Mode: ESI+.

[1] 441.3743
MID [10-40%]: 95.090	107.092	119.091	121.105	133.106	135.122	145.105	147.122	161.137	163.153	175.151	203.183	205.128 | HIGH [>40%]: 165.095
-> Ion formula probably C30H49O2+. Some main peaks are unassigned, so the spectrum may be mixed. It comes off at 7.6 min.

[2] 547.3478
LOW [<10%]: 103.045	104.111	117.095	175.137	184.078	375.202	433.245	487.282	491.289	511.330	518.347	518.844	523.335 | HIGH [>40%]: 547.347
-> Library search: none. No formula scored well. Precursor loses 2 H2O to 511.330, C4H8 to 491.289. It comes off at 7.4 min.

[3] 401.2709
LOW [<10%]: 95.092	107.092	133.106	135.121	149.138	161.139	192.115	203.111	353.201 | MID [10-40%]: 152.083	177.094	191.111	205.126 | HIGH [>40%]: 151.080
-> Ion formula probably C25H37O4+. Some main peaks are unassigned, so the spectrum may be mixed. It comes off at 7.2 min.

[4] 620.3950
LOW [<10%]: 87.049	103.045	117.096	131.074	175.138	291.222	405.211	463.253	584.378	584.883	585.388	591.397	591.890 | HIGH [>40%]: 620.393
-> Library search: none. No formula scored well. Precursor loses 2 H2O to 584.378. It comes off at 7.5 min.

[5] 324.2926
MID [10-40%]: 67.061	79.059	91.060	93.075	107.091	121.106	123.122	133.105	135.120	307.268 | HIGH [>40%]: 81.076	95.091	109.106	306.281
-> Ion formula probably C20H38NO2+. This scan alone may not settle the call. Some main peaks are unassigned, so the spectrum may be mixed. It comes off at 7.3 min.

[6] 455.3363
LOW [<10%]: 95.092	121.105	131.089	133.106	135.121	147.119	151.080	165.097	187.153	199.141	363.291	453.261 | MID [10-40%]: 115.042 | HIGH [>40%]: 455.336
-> Ion formula probably C24H48NaO6+. This scan alone may not settle the call. It comes off at 7.3 min.

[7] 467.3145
LOW [<10%]: 151.080	152.085	155.017	193.126	194.127	318.251	319.256	339.223	357.240 [C21H34NaO3+]	428.218	465.263	465.303 | MID [10-40%]: 317.247 | HIGH [>40%]: 467.315 [C28H44NaO4+ precursor]
-> Ion formula probably C28H44NaO4+. This scan alone may not settle the call. Estimated probability 0.77. It comes off at 7.2 min.

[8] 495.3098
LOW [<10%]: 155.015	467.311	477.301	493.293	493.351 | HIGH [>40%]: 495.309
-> Ion formula probably C29H44NaO5+. It comes off at 7.2 min.

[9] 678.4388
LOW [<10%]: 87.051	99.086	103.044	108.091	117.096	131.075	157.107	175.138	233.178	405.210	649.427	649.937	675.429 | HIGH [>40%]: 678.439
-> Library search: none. No formula scored well. It comes off at 7.9 min.

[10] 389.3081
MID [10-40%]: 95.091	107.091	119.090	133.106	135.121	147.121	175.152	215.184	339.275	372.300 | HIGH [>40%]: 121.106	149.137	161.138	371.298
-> Ion formula C25H41O3+; adduct and structure open. Some main peaks are unassigned, so the spectrum may be mixed. It comes off at 7.0 min.

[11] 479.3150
LOW [<10%]: 95.090	149.135 [C11H17+]	165.094	166.100	175.113 [C12H15O+]	187.041 [C11H7O3+]	205.131	327.199 [C21H27O3+]	328.203	396.264	461.308 [C29H42NaO3+ (H2O lost)]	477.256 | MID [10-40%]: 395.257 | HIGH [>40%]: 479.315 [C29H44NaO4+ precursor]
-> Ion C29H44NaO4+, likely [M+Na]+ of C29H44O4; structure open. Estimated probability 0.75. It comes off at 7.6 min.
Ranked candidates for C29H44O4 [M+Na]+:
0.08 CC(C)=CC(O)C(O)C(C)=CCCC(C)=CCCC1(C)CCc2c(C)c(O)c(C)c(C)c2O1 (in silico)
0.04 CC(=CCCC(C)=CCCC1(C)CCc2c(C)c(O)c(C)c(C)c2O1)CCC=C(CO)CO
0.88 something else

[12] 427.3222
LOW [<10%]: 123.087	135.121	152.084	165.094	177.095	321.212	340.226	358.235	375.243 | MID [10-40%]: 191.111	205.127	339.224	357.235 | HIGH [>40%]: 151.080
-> Ion C28H43O3+, likely [M+H]+ of C28H42O3; structure open. Some main peaks are unassigned, so the spectrum may be mixed. It comes off at 7.3 min.

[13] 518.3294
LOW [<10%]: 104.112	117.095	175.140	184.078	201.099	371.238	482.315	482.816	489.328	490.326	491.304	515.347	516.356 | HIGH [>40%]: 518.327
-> Ion formula probably C26H49NO7P+. This scan alone may not settle the call. It comes off at 7.1 min.

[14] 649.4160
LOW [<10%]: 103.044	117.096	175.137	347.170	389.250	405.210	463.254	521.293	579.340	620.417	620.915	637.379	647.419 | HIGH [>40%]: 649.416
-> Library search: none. No formula scored well. It comes off at 7.7 min.

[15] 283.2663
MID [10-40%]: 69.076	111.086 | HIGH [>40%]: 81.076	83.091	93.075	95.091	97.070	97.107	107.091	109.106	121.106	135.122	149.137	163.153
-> Ion formula probably C18H35O2+. This scan alone may not settle the call. Some main peaks are unassigned, so the spectrum may be mixed. It comes off at 7.2 min.

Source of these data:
Species: Mus musculus
MS platform: impact
Treatment: Trypanosoma cruzi infection (CL+Luc)
Method: LC-MS C18 positive ESI, maXis Impact
Health: Chagas disease (infected)
Infection phase: post
Extract: 50% methanol
Material: feces
Time: day 7 post-infection
Latitude and longitude as deposited: 32.84 N, 117.26 W
Accession: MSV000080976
